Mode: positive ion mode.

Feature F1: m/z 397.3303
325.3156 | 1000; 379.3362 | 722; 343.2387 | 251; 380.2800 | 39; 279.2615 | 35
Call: Best ion formula, uncertain: C24H45O4+. This scan alone may not settle the call. Some main peaks are unassigned, so the spectrum may be mixed. RT = 2340 s

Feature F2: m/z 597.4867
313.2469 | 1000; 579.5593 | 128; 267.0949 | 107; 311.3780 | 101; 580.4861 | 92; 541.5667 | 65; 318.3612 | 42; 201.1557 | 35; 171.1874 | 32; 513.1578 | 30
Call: Best ion formula, uncertain: C39H65O4+. Some main peaks are unassigned, so the spectrum may be mixed. RT = 2411 s

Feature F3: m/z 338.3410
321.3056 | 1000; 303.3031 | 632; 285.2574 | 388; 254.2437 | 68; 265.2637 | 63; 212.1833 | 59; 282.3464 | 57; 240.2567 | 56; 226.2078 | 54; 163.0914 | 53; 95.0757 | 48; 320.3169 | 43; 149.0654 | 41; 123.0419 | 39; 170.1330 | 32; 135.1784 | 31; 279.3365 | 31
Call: Ion formula C22H44NO+; adduct and structure open. This scan alone may not settle the call. RT = 2429 s

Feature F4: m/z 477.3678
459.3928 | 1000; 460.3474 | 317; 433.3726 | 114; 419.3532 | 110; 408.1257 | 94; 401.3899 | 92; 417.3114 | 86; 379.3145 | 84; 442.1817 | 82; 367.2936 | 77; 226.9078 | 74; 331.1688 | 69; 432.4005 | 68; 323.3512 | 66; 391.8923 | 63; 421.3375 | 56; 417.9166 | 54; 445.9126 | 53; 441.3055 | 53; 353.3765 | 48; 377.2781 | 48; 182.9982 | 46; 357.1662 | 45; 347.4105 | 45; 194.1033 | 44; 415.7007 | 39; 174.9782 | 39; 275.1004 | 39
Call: Best ion formula, uncertain: C28H49N2O4+. RT = 2476 s

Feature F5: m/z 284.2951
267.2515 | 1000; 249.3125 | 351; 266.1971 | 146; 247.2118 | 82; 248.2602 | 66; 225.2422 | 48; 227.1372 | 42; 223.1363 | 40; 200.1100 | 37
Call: Best ion formula, uncertain: C18H38NO+. This scan alone may not settle the call. Some main peaks are unassigned, so the spectrum may be mixed. RT = 2531 s

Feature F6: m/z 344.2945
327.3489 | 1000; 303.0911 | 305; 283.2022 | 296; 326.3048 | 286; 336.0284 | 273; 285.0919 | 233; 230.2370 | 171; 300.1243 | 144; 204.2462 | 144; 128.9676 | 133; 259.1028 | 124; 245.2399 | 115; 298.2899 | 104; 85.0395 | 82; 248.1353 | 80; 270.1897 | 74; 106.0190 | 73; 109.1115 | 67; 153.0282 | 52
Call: Neutral losses: CH2O2 to 298.2899. Fragments with one fitting formula: 85.0395 C3H5N2O+. No formula scored well. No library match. RT = 2590 s

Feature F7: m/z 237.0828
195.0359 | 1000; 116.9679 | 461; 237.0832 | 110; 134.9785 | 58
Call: Likely calcium adduct ion: CaC8H21O3S+. (p = 0.93). RT = 2633 s

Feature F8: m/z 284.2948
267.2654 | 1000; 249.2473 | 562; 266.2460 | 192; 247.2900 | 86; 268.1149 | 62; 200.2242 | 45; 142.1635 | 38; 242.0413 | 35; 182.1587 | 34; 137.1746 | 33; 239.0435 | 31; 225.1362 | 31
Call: Best ion formula, uncertain: C18H38NO+. RT = 2677 s

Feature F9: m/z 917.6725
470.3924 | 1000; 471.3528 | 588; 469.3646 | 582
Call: A weak lead: PE 48:8, C53H90NO8P, [M+NH4]+. (p = 0.53). RT = 2727 s

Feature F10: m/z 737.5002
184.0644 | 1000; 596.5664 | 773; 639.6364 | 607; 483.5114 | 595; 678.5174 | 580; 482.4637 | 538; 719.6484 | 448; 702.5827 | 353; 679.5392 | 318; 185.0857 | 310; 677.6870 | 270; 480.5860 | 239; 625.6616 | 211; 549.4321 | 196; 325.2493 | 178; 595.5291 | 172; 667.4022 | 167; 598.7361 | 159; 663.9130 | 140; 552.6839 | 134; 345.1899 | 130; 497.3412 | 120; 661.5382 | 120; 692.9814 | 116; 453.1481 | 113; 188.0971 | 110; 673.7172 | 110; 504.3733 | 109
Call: Best ion formula, uncertain: C44H70N2O5P+. Another ion of the same compound would help confirm this. RT = 2928 s

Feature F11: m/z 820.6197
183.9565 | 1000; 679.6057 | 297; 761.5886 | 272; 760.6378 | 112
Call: Best ion formula, uncertain: C48H87NO7P+. RT = 3420 s

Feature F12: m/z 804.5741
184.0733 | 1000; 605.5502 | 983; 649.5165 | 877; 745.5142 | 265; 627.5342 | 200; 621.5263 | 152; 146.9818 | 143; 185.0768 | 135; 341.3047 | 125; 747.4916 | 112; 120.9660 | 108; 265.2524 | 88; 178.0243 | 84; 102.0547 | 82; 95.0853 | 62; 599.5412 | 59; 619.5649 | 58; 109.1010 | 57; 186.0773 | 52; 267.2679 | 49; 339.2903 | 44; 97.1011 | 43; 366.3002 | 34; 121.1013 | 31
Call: Likely formula C43H82NO10P ([M+H]+, ion C43H83NO10P+). Likely class: Glycerophospholipids. (p = 0.89). RT = 3431 s.
Chance of each structure for C43H82NO10P [M+H]+: CCCCCCCCC=CCCCCCCCC(=O)OC(COC(=O)CCCCCCCCCCCCCCCCC)COP(=O)(O)OCCNCC(=O)O, p=0.13 | PT(18:0/18:1(9Z)), CCCCCCCCC=CCCCCCCCC(=O)OC(COC(=O)CCCCCCCCCCCCCCCCC)COP(=O)(O)OC(C)C(N)C(=O)O, p=0.09 | not listed, p=0.78
Annotated peaks: 95.0853 C7H11+ | 97.1011 C7H13+ | 102.0547 C4H8NO2+ | 109.1010 C8H13+ | 184.0733 C5H15NO4P+ | 265.2524 C18H33O+ | 267.2679 C18H35O+ | 339.2903 C21H39O3+ | 341.3047 C21H41O3+ | 599.5412 C40H71O3+ | 605.5502 C39H73O4+ | 619.5649 C40H75O4+ | 621.5263 C42H69O3+ | 627.5342 C41H71O4+ | 649.5165 C36H74O7P+

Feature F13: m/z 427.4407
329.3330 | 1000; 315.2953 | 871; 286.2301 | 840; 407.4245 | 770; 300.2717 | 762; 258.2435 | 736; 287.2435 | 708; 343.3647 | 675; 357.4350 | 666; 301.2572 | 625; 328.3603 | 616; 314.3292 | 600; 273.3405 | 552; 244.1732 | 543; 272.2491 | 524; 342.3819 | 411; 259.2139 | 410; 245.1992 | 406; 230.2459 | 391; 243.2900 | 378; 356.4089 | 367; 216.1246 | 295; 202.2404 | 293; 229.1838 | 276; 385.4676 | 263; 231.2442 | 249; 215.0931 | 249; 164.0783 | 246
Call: No formula scored well. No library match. RT = 3835 s

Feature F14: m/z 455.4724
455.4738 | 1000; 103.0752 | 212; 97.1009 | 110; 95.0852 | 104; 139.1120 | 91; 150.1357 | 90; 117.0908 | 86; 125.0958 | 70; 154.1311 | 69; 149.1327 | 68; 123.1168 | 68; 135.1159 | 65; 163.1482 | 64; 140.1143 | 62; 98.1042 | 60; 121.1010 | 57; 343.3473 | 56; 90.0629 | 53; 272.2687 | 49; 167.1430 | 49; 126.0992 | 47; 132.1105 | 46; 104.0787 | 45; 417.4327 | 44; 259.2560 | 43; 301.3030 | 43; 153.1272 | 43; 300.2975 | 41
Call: Fragments with one fitting formula: 167.1430 C11H19O+, 163.1482 C12H19+, 153.1272 C10H17O+, 149.1327 C11H17+, 139.1120 C9H15O+, 123.1168 C9H15+, 121.1010 C9H13+, 117.0908 C6H13O2+, 103.0752 C5H11O2+, 97.1009 C7H13+, 95.0852 C7H11+. No formula scored well. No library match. RT = 3959 s

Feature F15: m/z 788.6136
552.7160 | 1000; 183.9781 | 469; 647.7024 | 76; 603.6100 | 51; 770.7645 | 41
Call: Best ion formula, uncertain: C44H87NO8P+. Some main peaks are unassigned, so the spectrum may be mixed. RT = 4113 s

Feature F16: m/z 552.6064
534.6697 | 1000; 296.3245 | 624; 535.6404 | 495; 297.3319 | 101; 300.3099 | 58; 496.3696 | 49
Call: Reads as inorganic or metal-containing ion. (p = 0.80). RT = 4200 s

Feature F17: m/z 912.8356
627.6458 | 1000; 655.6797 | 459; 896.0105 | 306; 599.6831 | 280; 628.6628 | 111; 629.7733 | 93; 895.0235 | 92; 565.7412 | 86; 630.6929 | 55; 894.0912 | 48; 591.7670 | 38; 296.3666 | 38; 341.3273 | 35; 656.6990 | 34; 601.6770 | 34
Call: Best ion formula, uncertain: C57H111NNaO5+. Another ion of the same compound would help confirm this. RT = 4369 s

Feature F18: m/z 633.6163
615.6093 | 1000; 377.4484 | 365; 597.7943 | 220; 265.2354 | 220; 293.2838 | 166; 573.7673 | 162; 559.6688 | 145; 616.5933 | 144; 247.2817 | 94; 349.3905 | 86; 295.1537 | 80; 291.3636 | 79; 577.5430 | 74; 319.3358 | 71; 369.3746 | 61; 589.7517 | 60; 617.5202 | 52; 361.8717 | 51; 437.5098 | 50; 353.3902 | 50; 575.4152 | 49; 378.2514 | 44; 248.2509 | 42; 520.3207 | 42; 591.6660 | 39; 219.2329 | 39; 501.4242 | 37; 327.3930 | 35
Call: Best ion formula, uncertain: C42H81O3+. RT = 4440 s

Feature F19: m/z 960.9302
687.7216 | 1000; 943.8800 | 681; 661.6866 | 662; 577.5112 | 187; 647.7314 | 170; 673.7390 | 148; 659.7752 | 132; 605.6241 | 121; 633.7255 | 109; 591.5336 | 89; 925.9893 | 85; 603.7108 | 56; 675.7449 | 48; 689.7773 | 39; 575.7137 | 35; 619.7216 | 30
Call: Best ion formula, uncertain: C62H122NO5+. RT = 4455 s

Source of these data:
Organism or sample type: Homo sapiens
Mass spectrometer: LTQ Orbitrap Velos
Preparation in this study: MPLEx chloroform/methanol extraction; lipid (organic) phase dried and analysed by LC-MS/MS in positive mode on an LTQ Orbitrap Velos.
Sample metadata: method: lipidomics, positive mode; material: Calu-3 2B4 cells; treatment: MERS-CoV expressing RFP infection; time: 12 hours
Study: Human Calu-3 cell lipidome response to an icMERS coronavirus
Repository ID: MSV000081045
